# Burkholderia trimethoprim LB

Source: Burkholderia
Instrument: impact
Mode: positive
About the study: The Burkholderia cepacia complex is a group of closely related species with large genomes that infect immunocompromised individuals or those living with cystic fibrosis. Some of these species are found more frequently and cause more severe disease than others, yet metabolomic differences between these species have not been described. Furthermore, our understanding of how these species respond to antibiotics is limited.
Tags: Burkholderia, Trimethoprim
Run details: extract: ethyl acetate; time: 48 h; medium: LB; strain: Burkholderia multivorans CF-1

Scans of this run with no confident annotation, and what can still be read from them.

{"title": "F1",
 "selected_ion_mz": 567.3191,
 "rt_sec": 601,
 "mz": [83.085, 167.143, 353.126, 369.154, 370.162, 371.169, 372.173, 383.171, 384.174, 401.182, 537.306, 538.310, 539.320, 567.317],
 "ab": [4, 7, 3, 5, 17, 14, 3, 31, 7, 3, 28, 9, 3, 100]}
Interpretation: Fragments with one fitting formula: 167.143 C11H19O+, 83.085 C6H11+.

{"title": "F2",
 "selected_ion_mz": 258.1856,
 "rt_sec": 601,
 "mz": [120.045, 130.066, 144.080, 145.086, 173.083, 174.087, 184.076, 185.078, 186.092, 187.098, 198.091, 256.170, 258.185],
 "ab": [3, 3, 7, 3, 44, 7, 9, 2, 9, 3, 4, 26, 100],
 "ann": ["C7H6NO+", "C9H8N+", "C10H10N+", "", "C11H11NO+•", "", "", "", "C12H12NO+ (piece *CCc1[nH]c2ccccc2c(=O)c1C)", "", "", "", "C17H24NO+ precursor"]}
Interpretation: Likely HMHQ, CCCCCCCc1[nH]c2ccccc2c(=O)c1C (C17H23NO, [M+H]+). Likely class: Quinolines and derivatives. Estimated probability 0.80.
Ranked candidates for C17H23NO [M+H]+: HMHQ, CCCCCCCc1[nH]c2ccccc2c(=O)c1C (0.80) | not listed (0.20)

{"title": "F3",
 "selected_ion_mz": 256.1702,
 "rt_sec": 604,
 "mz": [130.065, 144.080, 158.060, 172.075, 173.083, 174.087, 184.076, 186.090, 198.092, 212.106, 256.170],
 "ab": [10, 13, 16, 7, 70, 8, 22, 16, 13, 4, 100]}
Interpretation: Candidate ion formulas, none certain: C17H22NO+ (score 0.92, explains 61%). If right, neutral C17H21NO, [M+H]+. Assuming C17H22NO+: main product ions: 212.106 C14H14NO+, 198.092 C13H12NO+, 184.076 C12H10NO+, 158.060 C10H8NO+, 144.080 C10H10N+, 130.065 C9H8N+.

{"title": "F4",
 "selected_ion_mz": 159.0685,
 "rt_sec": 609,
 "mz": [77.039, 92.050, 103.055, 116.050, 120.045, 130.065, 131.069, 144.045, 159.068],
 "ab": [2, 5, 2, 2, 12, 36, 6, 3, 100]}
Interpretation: Fragments with one fitting formula: 130.065 C9H8N+, 92.050 C6H6N+. Often a marker: 130.065 (indole methylene); isomers are possible.

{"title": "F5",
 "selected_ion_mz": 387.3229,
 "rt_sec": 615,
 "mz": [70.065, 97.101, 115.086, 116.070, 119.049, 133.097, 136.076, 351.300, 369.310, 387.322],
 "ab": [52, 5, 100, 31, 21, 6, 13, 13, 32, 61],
 "ann": ["C4H8N+", "C7H13+", "C5H11N2O+", "C5H10NO2+", "C8H7O+", "C5H13N2O2+", "C8H10NO+", "C21H39N2O2+ loss of 2 H2O", "", "C21H43N2O4+ precursor"]}
Interpretation: Tentatively 3-hydroxyhexadecanoyl ornithine, CCCCCCCCCCCCCC(O)CC(=O)NC(CCCN)C(=O)O or a related isomer (C21H42N2O4, [M+H]+). Likely class: Carboxylic acids and derivatives. Estimated probability 0.55.
Ranked candidates for C21H42N2O4 [M+H]+: 3-hydroxyhexadecanoyl ornithine, CCCCCCCCCCCCCC(O)CC(=O)NC(CCCN)C(=O)O (0.55) | not listed (0.45)

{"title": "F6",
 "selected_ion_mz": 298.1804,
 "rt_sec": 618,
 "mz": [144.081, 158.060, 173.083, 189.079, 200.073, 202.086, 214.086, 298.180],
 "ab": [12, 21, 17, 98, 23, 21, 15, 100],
 "ann": ["C10H10N+", "C10H8NO+", "C11H11NO+•", "C11H11NO2+•", "", "C12H12NO2+ loss of C7H12", "C13H12NO2+ loss of C6H12", "C19H24NO2+ precursor"]}
Interpretation: Ion formula probably C19H24NO2+. Another ion of the same compound would help confirm this. Estimated probability 0.79.

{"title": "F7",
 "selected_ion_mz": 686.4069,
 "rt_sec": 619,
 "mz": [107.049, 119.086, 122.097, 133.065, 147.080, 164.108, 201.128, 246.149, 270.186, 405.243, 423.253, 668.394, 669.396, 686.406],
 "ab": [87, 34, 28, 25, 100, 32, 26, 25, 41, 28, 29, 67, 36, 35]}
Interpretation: Mass differences fit H2O to 668.394. Candidate ion formulas, none certain: C42H56NO7+ (score 0.85, explains 95%). If right, neutral C42H55NO7, [M+H]+. Assuming C42H56NO7+: fragments: 668.394 C42H54NO6+, 423.253 C27H35O4+, 405.243 C27H33O3+, 270.186 C18H24NO+, 246.149 C15H20NO2+, 201.128 C14H17O+, 164.108 C10H14NO+, 147.080 C10H11O+, 133.065 C9H9O+, 122.097 C8H12N+, 119.086 C9H11+, 107.049 C7H7O+.

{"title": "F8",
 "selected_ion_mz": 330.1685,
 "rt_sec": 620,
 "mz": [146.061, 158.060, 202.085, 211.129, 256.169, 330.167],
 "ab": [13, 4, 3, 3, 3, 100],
 "ann": ["C9H8NO+", "C10H8NO+", "C10H13NNaO2+", "", "C17H22NO+ loss of H3NaO3", "C17H25NNaO4+ precursor"]}
Interpretation: Ion formula probably C17H25NNaO4+. Estimated probability 0.52.

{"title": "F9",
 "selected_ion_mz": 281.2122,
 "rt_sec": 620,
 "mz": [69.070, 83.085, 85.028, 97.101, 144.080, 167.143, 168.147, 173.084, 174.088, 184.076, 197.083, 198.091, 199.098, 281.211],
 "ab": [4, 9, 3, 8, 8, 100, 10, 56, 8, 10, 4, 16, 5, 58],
 "ann": ["", "C6H11+", "", "C7H13+", "", "C11H19O+", "", "", "", "", "", "", "", "C17H29O3+ precursor"]}
Interpretation: Likely formula C17H28O3 ([M+H]+, ion C17H29O3+). Estimated probability 0.71.

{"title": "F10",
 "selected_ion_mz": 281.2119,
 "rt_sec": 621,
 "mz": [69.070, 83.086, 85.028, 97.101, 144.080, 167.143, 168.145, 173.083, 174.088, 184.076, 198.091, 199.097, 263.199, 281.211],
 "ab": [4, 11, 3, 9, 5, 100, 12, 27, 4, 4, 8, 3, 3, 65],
 "ann": ["C5H9+", "C6H11+", "", "C7H13+", "", "C11H19O+", "", "", "", "", "", "", "", "C17H29O3+ precursor"]}
Interpretation: Likely formula C17H28O3 ([M+H]+, ion C17H29O3+). Estimated probability 0.71.

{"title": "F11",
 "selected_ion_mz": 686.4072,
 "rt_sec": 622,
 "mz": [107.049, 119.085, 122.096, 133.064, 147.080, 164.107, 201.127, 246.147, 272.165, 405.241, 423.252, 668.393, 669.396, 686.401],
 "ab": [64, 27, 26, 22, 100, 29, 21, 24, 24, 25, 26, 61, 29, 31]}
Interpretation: Fragments with one fitting formula: 164.107 C10H14NO+, 122.096 C8H12N+, 119.085 C9H11+, 107.049 C7H7O+.

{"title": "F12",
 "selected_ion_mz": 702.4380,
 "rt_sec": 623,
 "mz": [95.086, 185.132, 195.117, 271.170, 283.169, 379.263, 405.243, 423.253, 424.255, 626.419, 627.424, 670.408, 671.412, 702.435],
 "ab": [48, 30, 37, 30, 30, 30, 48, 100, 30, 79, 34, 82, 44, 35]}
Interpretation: Fragments with one fitting formula: 95.086 C7H11+. Candidate ion formulas, none certain: C43H60NO7+ (score 0.47, explains 86%).

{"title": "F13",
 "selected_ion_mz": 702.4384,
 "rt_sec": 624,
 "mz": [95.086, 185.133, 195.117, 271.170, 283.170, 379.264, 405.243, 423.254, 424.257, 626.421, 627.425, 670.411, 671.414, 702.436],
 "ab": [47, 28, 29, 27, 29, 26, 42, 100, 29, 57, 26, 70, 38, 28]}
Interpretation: Mass differences fit CH4O to 670.411. Fragments with one fitting formula: 95.086 C7H11+. Candidate ion formulas, none certain: C43H60NO7+ (score 0.48, explains 90%).

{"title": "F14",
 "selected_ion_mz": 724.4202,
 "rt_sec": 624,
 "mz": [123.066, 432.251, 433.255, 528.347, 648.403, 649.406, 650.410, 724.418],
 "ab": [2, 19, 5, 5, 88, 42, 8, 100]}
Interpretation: Candidate ion formulas, none certain: C43H59NNaO7+ (score 0.10, explains 93%).

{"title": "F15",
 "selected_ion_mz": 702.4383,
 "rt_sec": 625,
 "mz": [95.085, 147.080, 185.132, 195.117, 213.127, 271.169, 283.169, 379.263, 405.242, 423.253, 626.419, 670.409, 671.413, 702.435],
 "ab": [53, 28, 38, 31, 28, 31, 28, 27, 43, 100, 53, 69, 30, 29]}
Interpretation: Candidate ion formulas, none certain: C43H60NO7+ (score 0.53, explains 87%); C36H65NO10P+ (score 0.10, explains 91%). If right, neutral C43H59NO7, [M+H]+. Assuming C43H60NO7+: fragment formulas: 670.409 C42H56NO6+, 626.419 C41H56NO4+, 423.253 C27H35O4+, 405.242 C27H33O3+, 379.263 C26H35O2+, 283.169 C19H23O2+, 271.169 C18H23O2+, 213.127 C15H17O+, 195.117 C15H15+, 185.132 C14H17+, 147.080 C10H11O+, 95.085 C7H11+.

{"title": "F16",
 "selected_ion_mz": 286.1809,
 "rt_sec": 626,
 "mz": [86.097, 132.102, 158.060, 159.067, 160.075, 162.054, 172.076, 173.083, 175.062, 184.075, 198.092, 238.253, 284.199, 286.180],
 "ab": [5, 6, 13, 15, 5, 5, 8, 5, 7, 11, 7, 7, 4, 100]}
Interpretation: Fragments with one fitting formula: 86.097 C5H12N+.

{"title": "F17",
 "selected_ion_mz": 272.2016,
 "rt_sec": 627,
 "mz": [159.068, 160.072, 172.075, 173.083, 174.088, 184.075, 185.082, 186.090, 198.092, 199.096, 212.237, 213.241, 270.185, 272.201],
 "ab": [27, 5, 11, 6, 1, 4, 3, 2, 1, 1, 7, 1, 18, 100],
 "ann": ["C10H9NO+•", "", "C11H10NO+", "C11H11NO+•", "", "", "", "", "", "", "", "", "", "C18H26NO+ precursor"]}
Interpretation: [M+H]+ of C18H25NO; probably 2-Nonylquinolin-4(1h)-One, CCCCCCCCCc1cc(=O)c2ccccc2[nH]1 or a near isomer. Likely class: Quinolines and derivatives. Estimated probability 0.82.
Ranked candidates for C18H25NO [M+H]+: 2-Nonylquinolin-4(1h)-One, CCCCCCCCCc1cc(=O)c2ccccc2[nH]1 (0.32) | 3-methyl-2-octyl-1H-quinolin-4-one, CCCCCCCCc1[nH]c2ccccc2c(=O)c1C (0.04) | not listed (0.64)

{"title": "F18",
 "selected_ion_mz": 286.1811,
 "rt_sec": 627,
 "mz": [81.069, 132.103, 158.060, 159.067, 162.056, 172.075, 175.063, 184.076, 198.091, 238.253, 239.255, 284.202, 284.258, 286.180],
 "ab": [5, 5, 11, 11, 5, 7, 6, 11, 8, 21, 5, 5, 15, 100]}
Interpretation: Not annotated.

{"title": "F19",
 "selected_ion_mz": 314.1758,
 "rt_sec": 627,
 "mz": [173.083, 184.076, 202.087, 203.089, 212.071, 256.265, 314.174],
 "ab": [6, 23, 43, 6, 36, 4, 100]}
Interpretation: Candidate ion formulas, none certain: C19H24NO3+ (score 0.89, explains 71%). Assuming C19H24NO3+: peaks explained: 212.071 C13H10NO2+, 202.087 C12H12NO2+, 184.076 C12H10NO+.

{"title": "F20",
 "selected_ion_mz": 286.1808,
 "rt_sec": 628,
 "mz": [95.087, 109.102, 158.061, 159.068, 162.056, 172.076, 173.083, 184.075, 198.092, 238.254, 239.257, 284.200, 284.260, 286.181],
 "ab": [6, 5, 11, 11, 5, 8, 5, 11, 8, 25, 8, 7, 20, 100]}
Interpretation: Fragments with one fitting formula: 109.102 C8H13+.

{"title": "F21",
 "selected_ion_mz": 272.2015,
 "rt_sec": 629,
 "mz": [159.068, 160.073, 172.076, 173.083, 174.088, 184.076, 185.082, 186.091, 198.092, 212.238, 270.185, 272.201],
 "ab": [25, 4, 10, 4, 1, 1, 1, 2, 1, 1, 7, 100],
 "ann": ["C10H9NO+•", "", "C11H10NO+", "", "", "", "", "C12H12NO+ loss of C6H14", "", "", "", "C18H26NO+ precursor"]}
Interpretation: [M+H]+ of C18H25NO; probably 2-Nonylquinolin-4(1h)-One, CCCCCCCCCc1cc(=O)c2ccccc2[nH]1 or a near isomer. Likely class: Quinolines and derivatives. Estimated probability 0.83.
Ranked candidates for C18H25NO [M+H]+: 2-Nonylquinolin-4(1h)-One, CCCCCCCCCc1cc(=O)c2ccccc2[nH]1 (0.32) | 3-methyl-2-octyl-1H-quinolin-4-one, CCCCCCCCc1[nH]c2ccccc2c(=O)c1C (0.04) | not listed (0.64)

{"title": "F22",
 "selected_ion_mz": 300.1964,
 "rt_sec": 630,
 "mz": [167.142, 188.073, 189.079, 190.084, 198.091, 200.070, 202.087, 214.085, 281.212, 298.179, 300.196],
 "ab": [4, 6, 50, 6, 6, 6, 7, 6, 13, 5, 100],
 "ann": ["C11H19O+", "", "C11H11NO2+•", "", "C13H12NO+", "C12H10NO2+", "C12H12NO2+ loss of C7H14", "", "", "", "C19H26NO2+ precursor"]}
Interpretation: Ion formula probably C19H26NO2+. Estimated probability 0.60.
Ranked candidates for C19H25NO2 [M+H]+: 1-hydroxy-3-methyl-2-[(E)-non-2-enyl]quinolin-4-one, CCCCCCC=CCc1c(C)c(=O)c2ccccc2n1O (0.30) | not listed (0.70)

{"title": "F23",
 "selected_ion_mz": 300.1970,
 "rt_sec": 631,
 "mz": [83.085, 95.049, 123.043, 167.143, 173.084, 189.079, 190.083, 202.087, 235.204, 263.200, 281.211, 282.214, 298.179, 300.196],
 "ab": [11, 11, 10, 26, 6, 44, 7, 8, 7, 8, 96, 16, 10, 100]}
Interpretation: Ion formula probably C19H26NO2+.

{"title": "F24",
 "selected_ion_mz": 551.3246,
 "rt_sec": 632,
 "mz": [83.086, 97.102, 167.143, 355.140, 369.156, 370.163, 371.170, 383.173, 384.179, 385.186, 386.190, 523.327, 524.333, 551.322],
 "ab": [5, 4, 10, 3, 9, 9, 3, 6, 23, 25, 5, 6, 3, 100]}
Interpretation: Fragments with one fitting formula: 167.143 C11H19O+, 97.102 C7H13+, 83.086 C6H11+.

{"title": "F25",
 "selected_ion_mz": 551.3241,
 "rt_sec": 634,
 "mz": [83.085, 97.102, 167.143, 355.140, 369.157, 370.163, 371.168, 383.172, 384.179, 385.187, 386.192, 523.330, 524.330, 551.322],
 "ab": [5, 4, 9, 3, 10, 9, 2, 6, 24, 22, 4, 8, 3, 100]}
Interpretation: Fragments with one fitting formula: 167.143 C11H19O+, 97.102 C7H13+, 83.085 C6H11+. Candidate ion formulas, none certain: C31H43N4O5+ (score 0.18, explains 82%).

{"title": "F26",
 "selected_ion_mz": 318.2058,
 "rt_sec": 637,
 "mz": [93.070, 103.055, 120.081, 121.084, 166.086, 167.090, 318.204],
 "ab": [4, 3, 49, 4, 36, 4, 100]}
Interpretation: Fragments with one fitting formula: 120.081 C8H10N+, 93.070 C7H9+. Often a marker: 120.081 (phenylalanine immonium); isomers are possible. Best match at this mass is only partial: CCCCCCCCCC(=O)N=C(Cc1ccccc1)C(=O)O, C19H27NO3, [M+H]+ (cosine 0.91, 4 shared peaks).

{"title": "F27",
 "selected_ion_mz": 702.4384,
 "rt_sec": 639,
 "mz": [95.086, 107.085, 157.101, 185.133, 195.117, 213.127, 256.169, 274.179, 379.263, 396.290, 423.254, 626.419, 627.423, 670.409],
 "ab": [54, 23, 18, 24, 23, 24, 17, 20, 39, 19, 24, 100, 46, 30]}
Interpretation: Fragments with one fitting formula: 107.085 C8H11+, 95.086 C7H11+.

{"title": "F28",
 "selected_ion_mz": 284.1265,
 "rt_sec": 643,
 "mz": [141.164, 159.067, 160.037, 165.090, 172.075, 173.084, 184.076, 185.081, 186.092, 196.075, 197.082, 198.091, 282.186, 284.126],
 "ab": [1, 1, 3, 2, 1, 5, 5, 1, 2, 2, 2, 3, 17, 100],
 "ann": ["", "", "C7H7NNaO2+", "C8H14NaO2+", "", "C11H11NO+•", "C12H10NO+", "", "C12H12NO+ loss of C3H7NaO2", "C13H10NO+ loss of C2H9NaO2", "C11H12NNaO+•", "C13H12NO+ loss of C2H7NaO2", "", "C15H19NNaO3+ precursor"]}
Interpretation: Likely formula C15H19NO3 ([M+Na]+, ion C15H19NNaO3+). Another ion of the same compound would help confirm this. Estimated probability 0.78.

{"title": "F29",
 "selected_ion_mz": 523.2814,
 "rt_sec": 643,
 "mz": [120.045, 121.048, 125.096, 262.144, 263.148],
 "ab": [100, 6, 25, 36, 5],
 "ann": ["C7H6NO+", "", "C8H13O+", "C15H20NO3+", ""]}
Interpretation: Ion formula probably C30H39N2O6+. Likely class: Benzene and substituted derivatives. Estimated probability 0.80.
